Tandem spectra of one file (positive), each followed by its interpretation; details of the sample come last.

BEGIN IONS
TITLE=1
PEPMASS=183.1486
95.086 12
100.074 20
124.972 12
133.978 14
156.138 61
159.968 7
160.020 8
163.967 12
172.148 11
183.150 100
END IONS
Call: Likely formula C10H18N2O ([M+H]+, ion C10H19N2O+). This scan alone may not settle the call. Retention time: 195 s.
Fragment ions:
- 95.086 = C7H11+ (loss of C3H8N2O)
- 100.074 = C5H10NO+ (loss of C5H9N)
- 156.138 = C9H18NO+ (loss of HCN)
- 183.150 = precursor

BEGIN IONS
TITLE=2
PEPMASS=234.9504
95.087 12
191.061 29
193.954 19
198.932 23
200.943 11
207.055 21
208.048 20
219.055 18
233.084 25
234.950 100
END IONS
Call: No formula scored well. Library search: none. Retention time: 195 s.

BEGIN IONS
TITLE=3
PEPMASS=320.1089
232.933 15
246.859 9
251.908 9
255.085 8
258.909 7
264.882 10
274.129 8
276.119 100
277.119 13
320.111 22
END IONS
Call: Ion formula probably C14H19NNaO6+. This scan alone may not settle the call. Retention time: 197 s.
Fragment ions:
- 276.119 = C13H19NNaO4+ (loss of CO2)
- 320.111 = precursor

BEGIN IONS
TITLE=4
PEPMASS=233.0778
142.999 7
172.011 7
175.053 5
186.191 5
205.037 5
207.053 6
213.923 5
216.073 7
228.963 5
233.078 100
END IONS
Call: Ion formula probably C11H14NaO4+. This ion alone may not settle the call. Retention time: 199 s.

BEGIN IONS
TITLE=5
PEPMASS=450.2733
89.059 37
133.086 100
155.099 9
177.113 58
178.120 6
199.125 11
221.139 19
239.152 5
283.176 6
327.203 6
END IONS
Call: Small ions: 89.059 C4H9O2+. Often a marker: 89.059 (polyethylene glycol unit); isomers are possible. No formula scored well. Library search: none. Retention time: 201 s.

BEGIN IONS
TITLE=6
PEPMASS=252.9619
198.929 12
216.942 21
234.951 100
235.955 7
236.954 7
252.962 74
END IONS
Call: Likely inorganic or metal-containing ion. Retention time: 202 s.

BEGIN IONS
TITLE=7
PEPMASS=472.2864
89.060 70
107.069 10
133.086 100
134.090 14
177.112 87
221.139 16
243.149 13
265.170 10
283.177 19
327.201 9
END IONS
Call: Small ions: 107.069 C4H11O3+, 89.060 C4H9O2+. Often a marker: 89.060 (polyethylene glycol unit); isomers are possible. No formula scored well. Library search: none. Retention time: 204 s.

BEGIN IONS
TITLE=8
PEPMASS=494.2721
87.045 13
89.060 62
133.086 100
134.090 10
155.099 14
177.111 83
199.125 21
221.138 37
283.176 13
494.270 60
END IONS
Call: Small ions: 89.060 C4H9O2+, 87.045 C4H7O2+. Often a marker: 89.060 (polyethylene glycol unit); isomers are possible. No formula scored well. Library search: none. Retention time: 206 s.

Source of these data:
Source: Homo sapiens
Instrument: maXis
Preparation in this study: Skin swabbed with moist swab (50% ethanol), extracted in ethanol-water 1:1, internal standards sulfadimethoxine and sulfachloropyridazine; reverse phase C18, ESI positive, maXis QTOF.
Run details: extract: ethanol-water 1:1; clinical group: healthy; material: facial skin swab; method: C18 reverse phase, ESI positive, maXis
Project: Shiseido skin samples
